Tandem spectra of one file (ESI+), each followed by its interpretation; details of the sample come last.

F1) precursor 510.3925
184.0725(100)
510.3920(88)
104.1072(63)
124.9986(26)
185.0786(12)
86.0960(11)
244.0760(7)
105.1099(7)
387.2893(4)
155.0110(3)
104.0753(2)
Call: Probably LPC O-18:0, C26H56NO6P, as [M+H]+. Estimated probability 0.77. RT = 7.8 min.
Assigned peaks: 86.0960: C5H12N+; 104.1072: C5H14NO+; 124.9986: C2H6O4P+; 510.3920: precursor

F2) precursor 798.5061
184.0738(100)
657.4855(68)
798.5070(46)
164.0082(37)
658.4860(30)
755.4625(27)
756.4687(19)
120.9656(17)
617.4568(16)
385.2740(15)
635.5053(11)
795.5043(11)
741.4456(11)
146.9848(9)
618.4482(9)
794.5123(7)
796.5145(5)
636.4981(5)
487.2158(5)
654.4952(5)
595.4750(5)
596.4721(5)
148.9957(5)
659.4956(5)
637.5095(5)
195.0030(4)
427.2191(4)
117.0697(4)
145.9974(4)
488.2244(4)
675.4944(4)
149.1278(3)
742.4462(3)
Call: Tentative composition C44H74NNaO8P+. Estimated probability 0.60. RT = 10.6 min.
Assigned peaks: 146.9848: C4H4O4P+; 164.0082: C2H8NNaO4P+; 195.0030: C3H9NaO6P+; 385.2740: C25H37O3+; 617.4568: C41H61O4+ (C3H13NNaO4P lost); 635.5053: C42H67O4+ (C2H7NNaO4P lost); 741.4456: C41H67NaO8P+ (C3H7N lost); 755.4625: C42H69NaO8P+ (C2H5N lost); 756.4687: C42H70NaO8P+•; 798.5070: precursor

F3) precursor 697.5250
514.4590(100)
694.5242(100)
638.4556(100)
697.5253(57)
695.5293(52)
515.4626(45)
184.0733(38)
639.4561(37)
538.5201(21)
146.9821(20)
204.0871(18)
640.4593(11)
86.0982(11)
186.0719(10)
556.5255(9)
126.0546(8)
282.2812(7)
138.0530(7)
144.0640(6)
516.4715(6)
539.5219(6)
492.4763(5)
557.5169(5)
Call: C37H75N2NaO6P+; most likely C37H75N2O6P as [M+Na]+. No structure assigned. RT = 9.9 min

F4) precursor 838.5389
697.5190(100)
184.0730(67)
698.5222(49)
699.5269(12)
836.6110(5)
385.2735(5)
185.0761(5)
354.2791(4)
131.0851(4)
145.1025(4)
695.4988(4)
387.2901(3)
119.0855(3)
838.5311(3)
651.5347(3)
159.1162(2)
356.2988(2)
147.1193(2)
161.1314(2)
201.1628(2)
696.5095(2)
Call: Tentative composition C49H77NO8P+. Estimated probability 0.57. RT = 10.1 min.
Assigned peaks: 385.2735: C25H37O3+; 697.5190: C47H69O4+ (C2H8NO4P lost); 838.5311: precursor

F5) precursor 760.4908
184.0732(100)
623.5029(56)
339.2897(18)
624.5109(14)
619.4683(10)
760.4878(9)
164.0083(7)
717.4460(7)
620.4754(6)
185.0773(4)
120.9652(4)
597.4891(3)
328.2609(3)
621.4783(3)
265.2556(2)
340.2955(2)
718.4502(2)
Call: Tentative composition C43H71NO8P+. Estimated probability 0.83. RT = 10.6 min.
Assigned peaks: 339.2897: C21H39O3+; 623.5029: C41H67O4+ (C2H4NO4P lost); 717.4460: C41H66O8P+ (C2H5N lost); 760.4878: precursor

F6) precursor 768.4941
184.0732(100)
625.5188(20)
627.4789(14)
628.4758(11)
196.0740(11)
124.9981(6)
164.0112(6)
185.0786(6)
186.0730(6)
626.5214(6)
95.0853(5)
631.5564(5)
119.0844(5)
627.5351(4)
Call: Tentative composition C45H71NO7P+. Estimated probability 0.60. RT = 9.6 min.
Assigned peaks: 95.0853: C7H11+; 119.0844: C9H11+; 164.0112: C4H7NO4P+; 196.0740: C6H15NO4P+; 625.5188: C41H69O4+ (C4H2NO3P lost); 627.4789: C43H63O3+ (C2H8NO4P lost)

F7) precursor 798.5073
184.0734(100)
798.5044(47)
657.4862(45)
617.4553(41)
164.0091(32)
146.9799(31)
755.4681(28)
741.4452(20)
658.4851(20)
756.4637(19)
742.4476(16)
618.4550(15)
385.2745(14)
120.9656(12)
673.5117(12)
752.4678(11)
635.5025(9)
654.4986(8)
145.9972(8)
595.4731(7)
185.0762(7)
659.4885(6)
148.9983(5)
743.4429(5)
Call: Tentative composition C44H74NNaO8P+. Estimated probability 0.60. RT = 10.7 min.
Assigned peaks: 145.9972: C2H6NNaO3P+; 385.2745: C25H37O3+; 658.4851: C43H64NO4+ (CH10NaO4P lost); 741.4452: C41H67NaO8P+ (C3H7N lost); 798.5044: precursor

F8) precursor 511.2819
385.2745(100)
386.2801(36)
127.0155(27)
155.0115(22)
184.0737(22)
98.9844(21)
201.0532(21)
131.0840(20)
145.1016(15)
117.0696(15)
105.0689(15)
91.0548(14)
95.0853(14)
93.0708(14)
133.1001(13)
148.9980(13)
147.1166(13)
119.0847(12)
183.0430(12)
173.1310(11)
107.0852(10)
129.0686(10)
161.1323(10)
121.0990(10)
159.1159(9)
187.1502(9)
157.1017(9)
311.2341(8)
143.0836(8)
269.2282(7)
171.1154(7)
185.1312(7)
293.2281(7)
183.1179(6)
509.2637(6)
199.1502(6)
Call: C27H44O7P+; most likely C27H43O7P as [M+H]+. No structure assigned. Estimated probability 0.88. RT = 7.4 min.
Structure candidates for C27H43O7P [M+H]+, most likely first: CCC=CCC=CCC=CCC=CCC=CCC=CCCC(=O)OCC(O)COP(=O)(OC)OC (0.17); CCC=CCC=CCC=CCC=CCC=CCC=CCCC(=O)OCC(O)COP(=O)(O)OCC (in silico) (0.13); other (0.70)
Assigned peaks: 91.0548: C7H7+; 95.0853: C7H11+; 98.9844: H4O4P+; 105.0689: C8H9+; 107.0852: C8H11+; 117.0696: C9H9+; 119.0847: C9H11+; 127.0155: C2H8O4P+; 133.1001: C10H13+; 145.1016: C11H13+; 147.1166: C11H15+; 157.1017: C12H13+; 159.1159: C12H15+; 161.1323: C12H17+; 171.1154: C13H15+; 183.0430: C12H7O2+; 185.1312: C14H17+; 201.0532: C12H9O3+; 311.2341: C15H36O4P+; 385.2745: C25H37O3+ (C2H7O4P lost)

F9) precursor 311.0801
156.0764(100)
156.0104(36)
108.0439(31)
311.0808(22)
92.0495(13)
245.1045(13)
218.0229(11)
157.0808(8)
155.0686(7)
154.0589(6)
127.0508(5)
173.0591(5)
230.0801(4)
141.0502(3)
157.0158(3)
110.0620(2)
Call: Likely Sulfadimethoxine, COc1cc(NS(=O)(=O)c2ccc(N)cc2)nc(OC)n1 (C12H14N4O4S, [M+H]+). Estimated probability 0.79. RT = 4.3 min.
Structure candidates for C12H14N4O4S [M+H]+, most likely first: Sulfadimethoxine, COc1cc(NS(=O)(=O)c2ccc(N)cc2)nc(OC)n1 (0.79); sulphamoprine, COc1cc(OC)nc(NS(=O)(=O)c2ccc(N)cc2)n1 (0.09); Sulfadoxine, COc1ncnc(NS(=O)(=O)c2ccc(N)cc2)c1OC (0.05); other (0.07)
Assigned peaks: 92.0495: C6H6N+ from *c1ccc(N)cc1; 108.0439: C6H6NO+; 127.0508: C5H7N2O2+ (C7H8N2O2S lost); 156.0104: C6H6NO2S+ from *S(=O)(=O)c1ccc(N)cc1; 156.0764: C6H10N3O2+ from *Nc1cc(OC)nc(OC)n1; 218.0229: C6H8N3O4S+ from *S(=O)(=O)Nc1cc(OC)nc(OC)n1; 311.0808: precursor

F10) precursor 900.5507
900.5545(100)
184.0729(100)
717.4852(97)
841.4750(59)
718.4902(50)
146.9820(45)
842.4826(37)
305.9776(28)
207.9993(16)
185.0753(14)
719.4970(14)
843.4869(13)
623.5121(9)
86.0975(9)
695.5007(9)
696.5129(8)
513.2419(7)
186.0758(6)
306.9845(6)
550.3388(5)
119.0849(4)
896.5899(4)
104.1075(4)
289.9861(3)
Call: Tentative composition C52H80NNaO8P+. Estimated probability 0.89. RT = 10.4 min.
Assigned peaks: 119.0849: C9H11+; 146.9820: C2H5NaO4P+; 841.4750: C49H71NaO8P+ (C3H9N lost); 842.4826: C49H72NaO8P+•; 900.5545: precursor

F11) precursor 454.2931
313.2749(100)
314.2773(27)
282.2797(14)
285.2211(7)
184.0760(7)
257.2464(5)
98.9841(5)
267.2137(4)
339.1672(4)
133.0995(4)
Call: The ion is C21H45NO7P+. This scan alone may not settle the call. RT = 6.9 min

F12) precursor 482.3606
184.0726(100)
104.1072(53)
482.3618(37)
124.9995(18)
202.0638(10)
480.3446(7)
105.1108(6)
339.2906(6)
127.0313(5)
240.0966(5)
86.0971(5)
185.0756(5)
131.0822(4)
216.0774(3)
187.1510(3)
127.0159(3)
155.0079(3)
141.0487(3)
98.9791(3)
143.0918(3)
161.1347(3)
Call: Probably LPC O-16:0, C24H52NO6P, as [M+H]+. Estimated probability 0.73. RT = 7.2 min.
Assigned peaks: 86.0971: C5H12N+; 104.1072: C5H14NO+; 124.9995: C2H6O4P+; 339.2906: C21H39O3+ (C3H14NO3P lost); 482.3618: precursor

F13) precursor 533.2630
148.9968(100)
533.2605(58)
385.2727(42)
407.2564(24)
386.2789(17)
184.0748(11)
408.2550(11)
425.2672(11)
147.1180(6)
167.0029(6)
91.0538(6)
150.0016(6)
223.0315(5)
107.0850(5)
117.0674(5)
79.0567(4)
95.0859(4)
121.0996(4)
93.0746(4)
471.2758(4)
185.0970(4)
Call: C27H43NaO7P+; most likely C27H43O7P as [M+Na]+. No structure assigned. Another ion of the same compound would help confirm this. Estimated probability 0.85. RT = 7.4 min.
Assigned peaks: 91.0538: C7H7+; 95.0859: C7H11+; 107.0850: C8H11+; 148.9968: C2H7NaO4P+; 385.2727: C25H37O3+ (C2H6NaO4P lost); 533.2605: precursor

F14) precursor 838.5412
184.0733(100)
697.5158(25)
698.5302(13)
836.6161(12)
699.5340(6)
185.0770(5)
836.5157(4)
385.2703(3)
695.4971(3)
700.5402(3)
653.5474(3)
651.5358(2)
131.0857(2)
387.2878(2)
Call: Tentative composition C49H77NO8P+. Estimated probability 0.57. RT = 10.4 min

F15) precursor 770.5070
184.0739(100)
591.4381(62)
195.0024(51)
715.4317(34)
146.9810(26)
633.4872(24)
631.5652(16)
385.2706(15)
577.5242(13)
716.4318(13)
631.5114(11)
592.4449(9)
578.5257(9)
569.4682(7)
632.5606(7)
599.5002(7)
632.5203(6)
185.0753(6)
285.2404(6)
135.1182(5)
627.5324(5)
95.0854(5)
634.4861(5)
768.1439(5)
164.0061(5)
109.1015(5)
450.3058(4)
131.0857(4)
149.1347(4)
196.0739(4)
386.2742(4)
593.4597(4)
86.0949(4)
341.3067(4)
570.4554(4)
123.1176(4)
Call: Tentative composition C45H73NO7P+. This scan alone may not settle the call. Estimated probability 0.68. RT = 10.1 min.
Assigned peaks: 95.0854: C7H11+; 109.1015: C8H13+; 131.0857: C10H11+; 285.2404: C17H33O3+; 599.5002: C39H67O4+ (C6H6NO3P lost); 627.5324: C41H71O4+ (C4H2NO3P lost); 631.5652: C44H73NO+•

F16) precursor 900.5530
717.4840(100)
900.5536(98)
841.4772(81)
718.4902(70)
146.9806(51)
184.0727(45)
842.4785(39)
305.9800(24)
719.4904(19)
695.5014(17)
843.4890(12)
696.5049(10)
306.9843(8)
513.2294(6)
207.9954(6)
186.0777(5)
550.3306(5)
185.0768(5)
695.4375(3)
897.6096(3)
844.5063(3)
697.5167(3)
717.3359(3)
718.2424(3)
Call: Probably PC 44:12, C52H80NO8P, as [M+Na]+. Estimated probability 0.84. RT = 10.3 min.
Assigned peaks: 146.9806: C2H5NaO4P+; 841.4772: C49H71NaO8P+ (C3H9N lost); 843.4890: C49H73NaO8P+ (C3H7N lost); 900.5536: precursor

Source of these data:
Source given for the study: food metagenome
MS platform: maXis
Preparation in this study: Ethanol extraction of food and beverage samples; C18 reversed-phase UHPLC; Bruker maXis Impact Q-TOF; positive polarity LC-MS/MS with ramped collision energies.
Extract: ethanol
Method: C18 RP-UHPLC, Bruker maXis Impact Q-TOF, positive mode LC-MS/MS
Material: food and beverage
Project: Global Foodomics dataset 3500
MassIVE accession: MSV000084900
